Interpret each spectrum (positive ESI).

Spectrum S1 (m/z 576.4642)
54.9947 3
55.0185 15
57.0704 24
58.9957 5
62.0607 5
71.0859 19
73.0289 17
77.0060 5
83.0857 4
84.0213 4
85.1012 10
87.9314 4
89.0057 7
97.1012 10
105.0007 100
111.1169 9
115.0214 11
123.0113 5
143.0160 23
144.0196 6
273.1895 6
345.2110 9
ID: Ion C32H66NO5S+, likely [M+NH4]+ of C32H62O5S; structure open. Class: Carboxylic acids and derivatives. Estimated probability 0.88. Retention time: 739 s.
Possible structures for C32H62O5S [M+NH4]+ (probability): CCCCCCCCCCCCCCOC(=O)CCS(=O)CCC(=O)OCCCCCCCCCCCC (in silico): 20%; other: 80%
Fragment ions: 273.1895 C15H29O2S+; 143.0160 C6H7O2S+; 123.0113 C3H7O3S+; 115.0214 C5H7OS+; 111.1169 C8H15+; 105.0007 C3H5O2S+; 97.1012 C7H13+; 89.0057 C3H5OS+; 85.1012 C6H13+; 83.0857 C6H11+; 77.0060 C2H5OS+; 73.0289 C3H5O2+; 71.0859 C5H11+; 58.9957 C2H3S+; 57.0704 C4H9+; 55.0185 C3H3O+

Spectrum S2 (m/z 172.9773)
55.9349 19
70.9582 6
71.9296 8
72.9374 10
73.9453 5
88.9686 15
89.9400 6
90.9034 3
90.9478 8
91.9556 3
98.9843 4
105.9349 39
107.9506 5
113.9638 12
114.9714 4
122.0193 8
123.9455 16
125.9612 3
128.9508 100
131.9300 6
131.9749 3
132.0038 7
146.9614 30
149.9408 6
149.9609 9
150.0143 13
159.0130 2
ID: Likely inorganic or metal-containing ion. Estimated probability 0.80. Retention time: 44 s.

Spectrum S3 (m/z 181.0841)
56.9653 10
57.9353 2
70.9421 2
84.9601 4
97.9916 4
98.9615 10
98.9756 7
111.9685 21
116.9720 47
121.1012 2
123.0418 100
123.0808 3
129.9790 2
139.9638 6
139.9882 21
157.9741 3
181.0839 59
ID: Ion formula probably C8H14NaO3+. Estimated probability 0.63. Retention time: 40 s.
Possible structures for C8H14O3 [M+Na]+ (probability): 1-hydroxypropyl 2-methylbut-2-enoate, CC=C(C)C(=O)OC(O)CC: 33%; 1-hydroxypropyl 3-methylbut-2-enoate, CCC(O)OC(=O)C=C(C)C: 17%; other: 50%
Fragment ions: 181.0839 C8H14NaO3+ (precursor); 123.0418 C5H8NaO2+

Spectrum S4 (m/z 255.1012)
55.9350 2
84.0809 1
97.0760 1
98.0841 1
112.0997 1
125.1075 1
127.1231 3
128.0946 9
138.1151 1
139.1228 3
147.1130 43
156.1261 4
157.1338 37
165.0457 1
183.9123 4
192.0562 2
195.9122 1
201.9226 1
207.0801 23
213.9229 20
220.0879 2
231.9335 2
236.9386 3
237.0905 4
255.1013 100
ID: Ion C8H19N2O5S+, likely [M+H]+ of C8H18N2O5S; structure open. Estimated probability 0.83. Retention time: 37 s.
Possible structures for C8H18N2O5S [M+H]+ (probability): O=S(=O)(O)CC[N+]1([O-])CCN(CCO)CC1 (in silico): 21%; other: 79%
Fragment ions: 255.1013 C8H19N2O5S+ (precursor); 237.0905 C8H17N2O4S+; 207.0801 C7H15N2O3S+; 157.1338 C8H17N2O+; 147.1130 C6H15N2O2+; 139.1228 C8H15N2+; 127.1231 C7H15N2+

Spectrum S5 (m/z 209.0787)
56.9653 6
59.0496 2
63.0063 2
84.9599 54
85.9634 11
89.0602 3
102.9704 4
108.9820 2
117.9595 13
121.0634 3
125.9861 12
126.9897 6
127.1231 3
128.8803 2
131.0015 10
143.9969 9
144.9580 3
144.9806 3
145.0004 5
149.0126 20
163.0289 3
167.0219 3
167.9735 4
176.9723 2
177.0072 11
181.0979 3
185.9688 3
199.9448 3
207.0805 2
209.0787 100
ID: Ion formula C9H14NaO4+; adduct and structure open. This ion alone may not settle the call. Some main peaks are unassigned, so the spectrum may be mixed. Retention time: 40 s.

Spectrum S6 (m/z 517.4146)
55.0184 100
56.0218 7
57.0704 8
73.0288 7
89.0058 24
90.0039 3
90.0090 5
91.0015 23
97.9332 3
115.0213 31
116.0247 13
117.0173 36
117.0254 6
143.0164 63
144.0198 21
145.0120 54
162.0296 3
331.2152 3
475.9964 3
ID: Unassigned. Retention time: 730 s.

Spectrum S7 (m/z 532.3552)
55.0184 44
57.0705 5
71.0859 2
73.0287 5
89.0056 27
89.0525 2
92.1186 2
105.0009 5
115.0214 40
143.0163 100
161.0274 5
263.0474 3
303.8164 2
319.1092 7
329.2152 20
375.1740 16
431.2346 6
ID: No confident match or formula. Retention time: 752 s.

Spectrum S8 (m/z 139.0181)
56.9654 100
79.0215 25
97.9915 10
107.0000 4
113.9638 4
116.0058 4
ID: Likely calcium adduct ion: CaC4H7N2O+. This scan alone may not settle the call. Estimated probability 0.91. Retention time: 112 s.

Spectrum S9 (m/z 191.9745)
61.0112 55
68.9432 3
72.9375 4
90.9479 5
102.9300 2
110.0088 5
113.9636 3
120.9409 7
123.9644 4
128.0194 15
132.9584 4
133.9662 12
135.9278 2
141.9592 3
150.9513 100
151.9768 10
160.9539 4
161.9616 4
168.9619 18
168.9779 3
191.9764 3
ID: Likely inorganic or metal-containing ion. Estimated probability 0.80. Retention time: 876 s.

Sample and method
Instrument: Q Exactive
Run type: blank
Project: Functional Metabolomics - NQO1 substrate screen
